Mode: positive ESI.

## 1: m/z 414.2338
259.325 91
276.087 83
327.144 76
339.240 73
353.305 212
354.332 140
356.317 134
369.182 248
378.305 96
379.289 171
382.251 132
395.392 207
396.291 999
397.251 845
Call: Ion formula probably C21H33N3NaO4+. Another ion of the same compound would help confirm this. Retention 11.2 min.

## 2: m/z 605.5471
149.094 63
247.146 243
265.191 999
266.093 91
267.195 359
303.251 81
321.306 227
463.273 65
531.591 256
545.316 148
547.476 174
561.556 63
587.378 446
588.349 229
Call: Composition C39H73O4+; not identified further. A better scan would help confirm this. Retention 11.3 min.

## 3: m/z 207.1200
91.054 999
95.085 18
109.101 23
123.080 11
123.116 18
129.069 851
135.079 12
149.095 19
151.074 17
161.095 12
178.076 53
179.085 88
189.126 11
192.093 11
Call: Fragments with one fitting formula: 91.054 C7H7+. Commonly read as 91.054 (benzyl or tropylium), though other structures fit. Formula candidates: C13H19S+ 0.20. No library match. Retention 11.3 min.

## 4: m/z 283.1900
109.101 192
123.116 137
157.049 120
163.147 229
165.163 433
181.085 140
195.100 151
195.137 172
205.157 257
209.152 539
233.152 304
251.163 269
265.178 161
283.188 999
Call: Fragment formulas: 251.163 C15H23O3+, 233.152 C15H21O2+, 209.152 C13H21O2+, 165.163 C12H21+. Ion C16H27O4+, likely [M+H]+ of C16H26O4; structure open. Retention 11.4 min.

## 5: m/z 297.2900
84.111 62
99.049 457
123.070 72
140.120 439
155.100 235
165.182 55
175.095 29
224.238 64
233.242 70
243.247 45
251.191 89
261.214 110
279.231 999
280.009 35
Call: Composition C18H37N2O+; not identified further. A better scan would help confirm this. Some main peaks are unassigned, so the spectrum may be mixed. Retention 11.5 min.

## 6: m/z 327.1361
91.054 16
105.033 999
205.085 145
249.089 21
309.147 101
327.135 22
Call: Formula candidates: C15H23N2O4S+ 0.11. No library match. Retention 11.7 min.

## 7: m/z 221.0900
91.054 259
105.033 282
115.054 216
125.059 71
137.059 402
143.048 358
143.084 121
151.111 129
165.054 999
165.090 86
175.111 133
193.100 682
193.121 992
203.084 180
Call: Fragments with one fitting formula: 143.084 C11H11+, 115.054 C9H7+, 91.054 C7H7+. Commonly read as 91.054 (benzyl or tropylium), though other structures fit. Formula: undetermined. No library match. Retention 11.7 min.

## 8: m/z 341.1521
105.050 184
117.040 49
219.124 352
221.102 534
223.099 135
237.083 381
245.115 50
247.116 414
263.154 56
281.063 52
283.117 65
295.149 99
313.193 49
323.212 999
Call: Ion formula probably C24H21O2+. A better scan would help confirm this. Some main peaks are unassigned, so the spectrum may be mixed. Retention 11.8 min.

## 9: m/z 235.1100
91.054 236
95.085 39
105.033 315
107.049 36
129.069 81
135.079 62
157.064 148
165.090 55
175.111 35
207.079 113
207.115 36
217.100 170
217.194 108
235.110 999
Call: Precursor loses H2O to 217.100, CO to 207.115, C2H4 to 207.079, C6H6 to 157.064. Main product ions: 217.100 C17H13+, 207.079 C15H11O+, 157.064 C11H9O+, 129.069 C10H9+, 105.033 C7H5O+, 91.054 C7H7+. Ion C17H15O+, likely [M+H]+ of C17H14O; structure open. Retention 11.9 min.

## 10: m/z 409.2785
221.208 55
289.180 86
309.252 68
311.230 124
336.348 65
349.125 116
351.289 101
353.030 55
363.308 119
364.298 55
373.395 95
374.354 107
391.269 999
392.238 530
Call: Precursor loses H2O to 391.269. Formula candidates: C21H37N4O4+ 0.55; C20H41O8+ 0.45. The first would be C21H36N4O4 as [M+H]+. Under C21H37N4O4+: main product ions: 391.269 C21H35N4O3+, 311.230 C17H31N2O3+, 309.252 C18H33N2O2+, 289.180 C18H25O3+. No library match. Retention 11.9 min.

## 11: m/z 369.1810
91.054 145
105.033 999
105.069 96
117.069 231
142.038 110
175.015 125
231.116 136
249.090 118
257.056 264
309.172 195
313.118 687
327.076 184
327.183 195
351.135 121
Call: Precursor loses C4H8 to 313.118. Fragments with one fitting formula: 117.069 C9H9+, 105.069 C8H9+, 91.054 C7H7+. Formula candidates: C19H30O5P+ 0.25. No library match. Retention 12.0 min.

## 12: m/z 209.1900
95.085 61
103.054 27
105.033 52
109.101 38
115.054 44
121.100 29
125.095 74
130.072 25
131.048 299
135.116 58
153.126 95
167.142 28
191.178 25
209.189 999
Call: Main product ions: 153.126 C10H17O+, 135.116 C10H15+, 125.095 C8H13O+, 121.100 C9H13+, 109.101 C8H13+, 95.085 C7H11+. Ion C14H25O+, likely [M+H]+ of C14H24O; structure open. Retention 12.1 min.

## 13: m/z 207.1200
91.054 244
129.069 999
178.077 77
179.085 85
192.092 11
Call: Fragments with one fitting formula: 91.054 C7H7+. Commonly read as 91.054 (benzyl or tropylium), though other structures fit. Formula candidates: C13H19S+ 0.12. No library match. Retention 12.4 min.

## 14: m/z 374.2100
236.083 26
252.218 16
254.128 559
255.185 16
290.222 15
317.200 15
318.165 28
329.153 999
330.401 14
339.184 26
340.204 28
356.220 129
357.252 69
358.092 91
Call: Precursor loses C2H7N to 329.153. Formula candidates: C25H28NO2+ 0.71. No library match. Retention 12.5 min.

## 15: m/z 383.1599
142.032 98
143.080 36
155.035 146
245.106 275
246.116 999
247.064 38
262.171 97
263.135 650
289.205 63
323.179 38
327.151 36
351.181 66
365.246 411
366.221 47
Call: Composition C24H24NaO3+; not identified further. A better scan would help confirm this. Some main peaks are unassigned, so the spectrum may be mixed. Retention 12.6 min.

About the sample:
Sample origin: Homo sapiens
Mass spectrometer: LTQ Orbitrap Velos
Run details: material: primary human airway epithelial cells; method: lipidomics, positive mode, LC-MS/MS, LTQ Orbitrap Velos; time: 48 h; extract: MPLEx chloroform/methanol, lipid phase; treatment: icMERS-CoV infection
Dataset: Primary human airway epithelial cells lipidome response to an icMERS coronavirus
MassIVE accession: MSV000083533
